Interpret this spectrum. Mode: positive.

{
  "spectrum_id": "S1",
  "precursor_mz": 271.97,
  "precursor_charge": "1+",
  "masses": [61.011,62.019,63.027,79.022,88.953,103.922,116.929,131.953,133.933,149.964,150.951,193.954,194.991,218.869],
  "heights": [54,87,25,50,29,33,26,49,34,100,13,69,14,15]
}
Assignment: Reads as inorganic or metal-containing ion. Observed at 54 s.

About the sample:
Species: Euphorbiaceae
Instrument: Q-Exactive Plus
Preparation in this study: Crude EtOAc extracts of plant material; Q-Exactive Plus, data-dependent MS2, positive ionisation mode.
Setting: New Caledonia
Extract: ethyl acetate
Material: plant crude extract
Method: Q-Exactive Plus, ddMS2, positive mode
Project: New Caledonian Euphorbiaceae part1
MassIVE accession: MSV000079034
